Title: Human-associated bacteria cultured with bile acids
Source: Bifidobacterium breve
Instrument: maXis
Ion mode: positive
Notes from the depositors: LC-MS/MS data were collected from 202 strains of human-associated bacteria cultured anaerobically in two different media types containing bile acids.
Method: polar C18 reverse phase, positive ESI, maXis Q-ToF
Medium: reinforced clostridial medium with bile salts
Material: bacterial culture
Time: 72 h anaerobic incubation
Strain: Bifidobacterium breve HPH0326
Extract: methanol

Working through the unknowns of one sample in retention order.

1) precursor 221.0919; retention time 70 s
Strong at m/z 130.064 [C9H8N+ (loss of C2H5NO3)],132.044 [C8H6NO+ (loss of C3H7NO2)],157.075 [C10H9N2+ (loss of CH2O2 + H2O)],158.060 [C10H8NO+ (loss of CH5NO2)],175.086 [C10H11N2O+ (loss of CH2O2)].
Medium at m/z 84.083,86.097,87.100,105.069 [C8H9+],107.049 [C7H7O+],110.071,120.080,131.068,133.048,159.065.
Weak at m/z 82.067,84.043,85.027,94.062,98.026,108.056,111.068,115.051,116.069,119.069,121.077,126.057,127.083,142.052,151.086,156.080,164.048,176.041,178.062,185.005,221.089.
Annotation: Tentatively Oxindolylalanine, NC(CC1C(=O)Nc2ccccc21)C(=O)O (C11H12N2O3, [M+H]+).
Chance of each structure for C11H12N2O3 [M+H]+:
54% Oxindolylalanine, NC(CC1C(=O)Nc2ccccc21)C(=O)O
46% something else

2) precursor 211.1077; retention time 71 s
Strong at m/z 86.060 [C4H8NO+],98.059,114.056 [C5H8NO2+ (loss of C5H7NO)],211.107 [C10H15N2O3+ precursor].
Medium at m/z 84.045 [C4H6NO+],84.081 [C5H10N+],84.961,110.071,120.080 [C8H10N+ (loss of C2H5NO3)],154.072,167.125.
Weak at m/z 80.050 [C5H6N+],82.029 [C4H4NO+],82.067,86.096 [C5H12N+],86.990,91.053,93.071,95.059,96.041,103.056,115.059,124.039,129.100,132.049,139.094,146.062,151.026,153.108,165.103 [C9H13N2O+ (loss of CH2O2)],166.107,168.919,170.103,183.146,192.079,209.080.
Annotation: C10H15N2O3+; most likely C10H14N2O3 as [M+H]+. No structure assigned. A better scan would help confirm this.
Chance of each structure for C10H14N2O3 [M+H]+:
18% Cyclic-Pro-hyp, O=C1C2CC(O)CN2C(=O)C2CCCN12
82% something else

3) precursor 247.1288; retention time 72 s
Strong at m/z 84.080 [C5H10N+],86.096 [C5H12N+],88.039 [C3H6NO2+],110.024 [C5H4NO2+],141.102 [C7H13N2O+],181.098 [C9H13N2O2+ (loss of CH6O3)].
Medium at m/z 84.044 [C4H6NO+],85.039 [C3H5N2O+],87.054 [C3H7N2O+],87.099,96.079,98.023 [C4H4NO2+],98.060 [C5H8NO+],102.055 [C4H8NO2+],110.071,111.026,113.107 [C6H13N2+],120.081 [C8H10N+],124.039 [C6H6NO2+],124.074,125.071 [C6H9N2O+],129.101,132.099,156.101,166.088,201.125.
Weak at m/z 82.028 [C4H4NO+],85.082,104.051,112.080,115.051,116.072,127.085,130.085,136.074,150.051.
Annotation: [M+H]+ of C10H18N2O5; probably aspartylleucine, CC(C)CC(NC(=O)C(N)CC(=O)O)C(=O)O or a near isomer. Likely class: Carboxylic acids and derivatives.
Chance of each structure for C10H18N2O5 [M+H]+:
37% aspartylleucine, CC(C)CC(NC(=O)C(N)CC(=O)O)C(=O)O
4% Asp-Ile, CCC(C)C(NC(=O)C(N)CC(=O)O)C(=O)O
59% something else

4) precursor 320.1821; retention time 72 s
Strong at m/z 86.096 [C5H12N+],173.128 [C8H17N2O2+],175.119.
Medium at m/z 84.044 [C4H6NO+],84.080 [C5H10N+],86.059 [C4H8NO+],87.056 [C3H7N2O+],87.099,102.056 [C4H8NO2+],110.070,128.107 [C7H14NO+],129.103,136.076 [C8H10NO+],143.083,143.117 [C7H15N2O+],185.167,215.138 [C10H19N2O3+].
Weak at m/z 75.054,124.039,135.032,141.067,144.120,152.060,156.078,157.105,171.079,174.130,185.101,190.060,195.079,197.057,219.131,225.123 [C11H17N2O3+ (loss of C2H9NO3)],258.147,269.116,273.147.
Annotation: C13H26N3O6+; most likely C13H25N3O6 as [M+H]+. No structure assigned.

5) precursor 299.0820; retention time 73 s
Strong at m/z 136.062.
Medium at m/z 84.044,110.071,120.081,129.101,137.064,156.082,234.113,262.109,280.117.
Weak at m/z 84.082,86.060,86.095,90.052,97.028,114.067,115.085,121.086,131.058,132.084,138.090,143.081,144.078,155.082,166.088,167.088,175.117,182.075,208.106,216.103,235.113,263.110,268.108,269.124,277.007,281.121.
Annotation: Ion formula probably C11H15N4O4S+. The call may need more than this one scan.

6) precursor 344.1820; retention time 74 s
Strong at m/z 84.044 [C4H6NO+],102.054 [C4H8NO2+],116.070 [C5H10NO2+],201.123 [C9H17N2O3+],227.102 [C10H15N2O4+].
Medium at m/z 84.081 [C5H10N+],86.096 [C5H12N+],110.070,117.075,127.086 [C6H11N2O+],129.103 [C6H13N2O+],181.099,183.114,187.107 [C8H15N2O3+],209.092 [C10H13N2O3+],229.118 [C10H17N2O4+].
Weak at m/z 95.057,103.058,115.086,118.075,127.049,136.059,143.118,147.113,153.105,155.083,156.103,159.078,167.081,198.124,202.126,228.108,230.121,244.128,245.114,265.149.
Annotation: Ion formula probably C15H26N3O6+.

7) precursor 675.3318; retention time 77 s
Strong at m/z 675.331 [C27H47N8O12+ precursor].
Medium at m/z 157.105,226.115 [C5H16N5O5+],227.105,229.121,233.094,241.123 [C16H17O2+],258.114,269.124,529.259,547.287,658.308 [C27H44N7O12+ (loss of NH3)].
Weak at m/z 123.064 [C4H11O4+],129.102 [C6H13N2O+],188.074,201.083,242.129 [C14H16N3O+],246.136,264.099,326.103,344.180,366.151,369.239,371.251,382.209,384.208 [C13H30N5O8+],457.209,458.227,500.269,523.222 [C20H35N4O12+],563.003,590.247,591.261 [C23H39N6O12+ (loss of C4H8N2)],598.313,657.322 [C27H45N8O11+ (loss of H2O)],659.306.
Annotation: C27H47N8O12+; most likely C27H46N8O12 as [M+H]+. No structure assigned. A better scan would help confirm this.
Chance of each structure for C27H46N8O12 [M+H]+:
12% CC(C)CC(NC(=O)C(CCC(=O)O)NC(=O)C(N)CCCN=C(N)N)C(=O)NC(CCC(=O)O)C(=O)NC(CCC(=O)O)C(=O)O
3% CCC(C)C(NC(=O)C(CCC(=O)O)NC(=O)C(N)CCCNC(=N)N)C(=O)NC(CCC(=O)O)C(=O)NC(CCC(=O)O)C(=O)O (in silico)
85% something else

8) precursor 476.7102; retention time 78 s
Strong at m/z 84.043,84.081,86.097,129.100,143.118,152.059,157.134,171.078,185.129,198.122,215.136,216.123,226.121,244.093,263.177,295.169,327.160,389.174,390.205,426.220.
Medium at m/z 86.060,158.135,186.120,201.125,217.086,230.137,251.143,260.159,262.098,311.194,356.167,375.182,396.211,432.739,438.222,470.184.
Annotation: Fragments with one fitting formula: 157.134 C8H17N2O+, 143.118 C7H15N2O+, 86.097 C5H12N+, 86.060 C4H8NO+, 84.081 C5H10N+.

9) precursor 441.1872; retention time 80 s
Strong at m/z 147.077 [C5H11N2O3+],244.130,280.118 [C14H18NO5+],357.145 [C19H21N2O5+ (loss of CH8O4)],405.168 [C20H25N2O7+ (loss of 2 H2O)].
Medium at m/z 84.044 [C4H6NO+],86.097 [C5H12N+],96.042,110.074,114.055 [C5H8NO2+],115.087 [C5H11N2O+],116.073,121.067,126.050,127.086 [C6H11N2O+],129.098,130.051,136.077 [C8H10NO+],155.084,169.132,171.079,187.107 [C8H15N2O3+],189.086,212.105,218.086,227.100,229.133 [C14H17N2O+],242.103 [C11H16NO5+],245.128 [C14H17N2O2+],246.925,264.122 [C14H18NO4+],281.123,282.126,288.111 [C15H16N2O4+•],343.200,406.165.
Annotation: Ion formula probably C20H29N2O9+.
Chance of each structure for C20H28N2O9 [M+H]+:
12% O=C(CNC(Cc1ccc(O)cc1)C(=O)N1CCCC1C(=O)O)C(O)C(O)C(O)CO (in silico)
88% something else

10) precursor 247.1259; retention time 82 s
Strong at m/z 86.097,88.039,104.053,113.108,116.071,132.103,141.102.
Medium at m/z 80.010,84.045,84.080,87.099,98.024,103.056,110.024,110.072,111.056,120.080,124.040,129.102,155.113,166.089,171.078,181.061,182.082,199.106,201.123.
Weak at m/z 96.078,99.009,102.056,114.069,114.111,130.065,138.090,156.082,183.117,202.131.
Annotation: Fragments with one fitting formula: 132.103 C6H14NO2+, 120.080 C8H10N+, 86.097 C5H12N+, 84.080 C5H10N+.

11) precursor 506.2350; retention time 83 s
Strong at m/z 116.071 [C5H10NO2+],150.092 [C9H12NO+],180.065 [C9H10NO3+],180.102 [C10H14NO2+],198.112 [C10H16NO3+],216.123 [C10H18NO4+],225.124 [C11H17N2O3+],279.134 [C14H19N2O4+],280.138,307.128,309.146,422.191 [C20H28N3O7+ (loss of CH8O4)].
Medium at m/z 96.044 [C5H6NO+],130.047,182.115,201.123 [C9H17N2O3+],207.113 [C11H15N2O2+],210.078 [C13H10N2O+•],217.126,227.106 [C15H15O2+],229.117,234.135 [C13H18N2O2+•],246.100 [C13H14N2O3+•],247.104,281.149 [C14H21N2O4+],282.150 [C18H20NO2+],299.162,308.130,319.130,323.119,327.158 [C20H23O4+],337.138,345.167 [C15H25N2O7+],355.150 [C16H23N2O7+],423.196,452.200.
Annotation: C21H36N3O11+; most likely C21H35N3O11 as [M+H]+. No structure assigned.
Chance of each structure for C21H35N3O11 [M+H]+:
13% CC(C)C(NCC(=O)C(O)C(O)C(O)CO)C(=O)NC(CCC(=O)O)C(=O)N1CCCC1C(=O)O (in silico)
87% something else

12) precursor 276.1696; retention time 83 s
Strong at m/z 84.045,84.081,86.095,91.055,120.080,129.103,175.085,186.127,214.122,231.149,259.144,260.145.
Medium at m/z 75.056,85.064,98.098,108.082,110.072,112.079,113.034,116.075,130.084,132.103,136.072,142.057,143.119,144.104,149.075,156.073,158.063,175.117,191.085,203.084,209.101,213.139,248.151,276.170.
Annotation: The ion is C15H22N3O2+. A better scan would help confirm this.

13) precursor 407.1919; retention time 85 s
Strong at m/z 130.049 [C5H8NO3+],136.075 [C8H10NO+],147.076 [C5H11N2O3+],227.106 [C15H15O2+],244.130.
Medium at m/z 82.067,84.046,84.082,86.095,98.059 [C5H8NO+],110.070,115.086 [C5H11N2O+],116.071 [C5H10NO2+],129.064,138.037,141.103 [C7H13N2O+],148.075 [C9H10NO+],164.072 [C9H10NO2+],165.063,166.088,192.103,193.060 [C9H9N2O3+],195.148 [C11H19N2O+],201.108,212.082 [C12H10N3O+],213.075 [C10H13O5+],213.119 [C5H17N4O5+],223.116,225.163 [C17H21+],226.127,245.136,248.097,249.095,321.197,325.124,355.135.
Annotation: Ion formula probably C19H27N4O6+.
Chance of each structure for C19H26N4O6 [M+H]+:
32% Tyr-Pro-Gln, NC(=O)CCC(NC(=O)C1CCCN1C(=O)C(N)Cc1ccc(O)cc1)C(=O)O
68% something else

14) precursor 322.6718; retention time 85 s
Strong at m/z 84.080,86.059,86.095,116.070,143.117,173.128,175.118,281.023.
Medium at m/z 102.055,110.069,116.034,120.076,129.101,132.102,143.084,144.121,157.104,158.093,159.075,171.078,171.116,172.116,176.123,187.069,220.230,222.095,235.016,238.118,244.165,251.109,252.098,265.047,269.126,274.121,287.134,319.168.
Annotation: Fragments with one fitting formula: 116.070 C5H10NO2+, 116.034 C4H6NO3+, 102.055 C4H8NO2+, 86.059 C4H8NO+, 84.080 C5H10N+.

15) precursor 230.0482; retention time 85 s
Strong at m/z 85.028 [C4H5O2+],100.023,115.023,126.056,140.072,156.047,184.042 [C8H10NO2S+ (loss of CH2O2)].
Medium at m/z 81.049,84.045 [C4H6NO+],84.080 [C5H10N+],86.003,86.991,94.057,98.063,105.072,110.061,112.023,123.014,127.055,129.080,131.065,132.081 [C9H10N+ (loss of H2O4S)],138.034,146.027 [C5H8NO2S+ (loss of C4H4O2)],148.079,155.003,157.032 [C7H9O2S+ (loss of C2H3NO2)],159.036,162.102,166.030,167.095,182.032,182.098,183.103,185.091,210.096.
Annotation: Ion formula probably C9H12NO4S+.
